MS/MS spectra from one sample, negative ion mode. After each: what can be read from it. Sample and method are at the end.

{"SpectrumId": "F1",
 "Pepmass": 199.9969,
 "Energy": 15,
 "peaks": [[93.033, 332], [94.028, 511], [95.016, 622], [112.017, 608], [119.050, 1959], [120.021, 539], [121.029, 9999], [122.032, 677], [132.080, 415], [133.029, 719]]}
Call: Candidate ion formulas, none certain: C6H6N3OS2-, score 0.22. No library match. Retention time: 7.3 min.

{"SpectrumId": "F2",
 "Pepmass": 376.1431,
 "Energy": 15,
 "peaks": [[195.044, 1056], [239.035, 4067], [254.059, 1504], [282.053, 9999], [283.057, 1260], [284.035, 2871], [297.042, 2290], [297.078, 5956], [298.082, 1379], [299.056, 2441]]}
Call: Composition C16H26NO7S-; not identified further. Another ion of the same compound would help confirm this. Some main peaks are unassigned, so the spectrum may be mixed. Retention time: 6.8 min.

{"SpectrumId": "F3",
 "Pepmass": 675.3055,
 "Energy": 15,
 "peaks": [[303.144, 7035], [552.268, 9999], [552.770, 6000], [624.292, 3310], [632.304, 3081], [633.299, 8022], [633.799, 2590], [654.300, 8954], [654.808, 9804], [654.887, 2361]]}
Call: Likely multiply charged ion. Another ion of the same compound would help confirm this. (p = 0.90). Retention time: 6.3 min.

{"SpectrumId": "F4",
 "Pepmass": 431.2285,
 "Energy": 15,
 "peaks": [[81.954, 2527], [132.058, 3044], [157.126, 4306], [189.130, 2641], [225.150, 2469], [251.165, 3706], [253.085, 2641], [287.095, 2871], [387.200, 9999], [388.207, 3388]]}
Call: Mass differences fit C6H12O6 to 251.165. No formula scored well. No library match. The spectrum may be mixed. Retention time: 6.1 min.

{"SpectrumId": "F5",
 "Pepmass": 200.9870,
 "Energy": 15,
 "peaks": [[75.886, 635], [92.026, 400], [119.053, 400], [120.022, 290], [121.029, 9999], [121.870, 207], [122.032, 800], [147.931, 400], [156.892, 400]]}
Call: Best ion formula, uncertain: C7H5O5S-. (p = 0.88). Retention time: 8.1 min.
Peak formulas, by exact mass: 121.029 C7H5O2- loss of SO3

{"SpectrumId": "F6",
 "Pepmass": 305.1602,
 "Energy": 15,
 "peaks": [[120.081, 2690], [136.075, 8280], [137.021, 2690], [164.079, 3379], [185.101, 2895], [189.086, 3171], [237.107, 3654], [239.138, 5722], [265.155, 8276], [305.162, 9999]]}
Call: No formula scored well. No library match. Retention time: 6.5 min.

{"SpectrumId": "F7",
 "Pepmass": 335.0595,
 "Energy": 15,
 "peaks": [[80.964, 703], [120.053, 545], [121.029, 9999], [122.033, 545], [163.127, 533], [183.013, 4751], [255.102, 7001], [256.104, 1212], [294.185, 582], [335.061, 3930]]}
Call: Best ion formula, uncertain: C16H15O6S-. (p = 0.60). Retention time: 7.5 min.
Peak formulas, by exact mass: 80.964 HO3S- | 121.029 C7H5O2- | 183.013 C8H7O3S- | 255.102 C16H15O3- loss of SO3 | 335.061 precursor

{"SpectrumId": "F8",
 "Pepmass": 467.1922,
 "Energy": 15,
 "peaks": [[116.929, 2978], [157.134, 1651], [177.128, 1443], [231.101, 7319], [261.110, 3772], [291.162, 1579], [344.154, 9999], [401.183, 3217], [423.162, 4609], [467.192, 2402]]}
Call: Mass differences fit C6H8O6 to 291.162. No formula scored well. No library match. Retention time: 6.6 min.

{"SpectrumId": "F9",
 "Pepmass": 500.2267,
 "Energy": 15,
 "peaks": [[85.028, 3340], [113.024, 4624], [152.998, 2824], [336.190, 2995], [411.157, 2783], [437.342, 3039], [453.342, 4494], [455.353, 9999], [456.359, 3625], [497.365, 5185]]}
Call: Likely multiply charged ion. Another ion of the same compound would help confirm this. (p = 0.90). Retention time: 7.9 min.

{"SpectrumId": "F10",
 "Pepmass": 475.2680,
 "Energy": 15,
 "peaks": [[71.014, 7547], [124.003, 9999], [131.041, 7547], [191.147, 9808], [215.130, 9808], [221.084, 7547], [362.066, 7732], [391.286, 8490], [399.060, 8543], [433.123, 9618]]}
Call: Best ion formula, uncertain: C25H40NaO7-. Another ion of the same compound would help confirm this. Some main peaks are unassigned, so the spectrum may be mixed. Retention time: 7.5 min.

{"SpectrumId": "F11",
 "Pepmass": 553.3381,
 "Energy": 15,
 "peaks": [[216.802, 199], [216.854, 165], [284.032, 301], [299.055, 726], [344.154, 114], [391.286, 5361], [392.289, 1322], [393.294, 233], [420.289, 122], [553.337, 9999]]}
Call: Best ion formula, uncertain: C30H49O9-. (p = 0.63). Retention time: 7.0 min.
Peak formulas, by exact mass: 391.286 C24H39O4- | 553.337 precursor

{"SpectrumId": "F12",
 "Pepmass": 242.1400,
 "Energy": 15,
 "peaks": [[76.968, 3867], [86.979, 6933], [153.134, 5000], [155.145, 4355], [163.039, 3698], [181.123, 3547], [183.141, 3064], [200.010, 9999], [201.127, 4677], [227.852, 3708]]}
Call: By mass alone: 155.145 C10H19O-. No formula scored well. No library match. Retention time: 6.3 min.

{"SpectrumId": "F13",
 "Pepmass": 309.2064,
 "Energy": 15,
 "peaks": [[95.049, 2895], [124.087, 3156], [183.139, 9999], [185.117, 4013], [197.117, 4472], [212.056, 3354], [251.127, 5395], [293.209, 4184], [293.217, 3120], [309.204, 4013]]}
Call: Best ion formula, uncertain: C18H29O4-. Some main peaks are unassigned, so the spectrum may be mixed. Retention time: 7.8 min.

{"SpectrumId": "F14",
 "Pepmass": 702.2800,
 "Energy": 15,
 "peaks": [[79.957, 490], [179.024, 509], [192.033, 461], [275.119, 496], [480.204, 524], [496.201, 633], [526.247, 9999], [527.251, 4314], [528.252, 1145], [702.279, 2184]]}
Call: Mass differences fit C6H8O6 to 526.247. Candidate ion formulas, none certain: C32H48NO14S-, score 0.40. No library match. Retention time: 7.4 min.

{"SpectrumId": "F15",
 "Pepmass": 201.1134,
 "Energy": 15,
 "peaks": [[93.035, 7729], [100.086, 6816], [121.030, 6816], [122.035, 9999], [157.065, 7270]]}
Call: Best ion formula, uncertain: C10H17O4-. Some main peaks are unassigned, so the spectrum may be mixed. Retention time: 6.2 min.

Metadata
Instrument: Waters SYNAPT G2-S
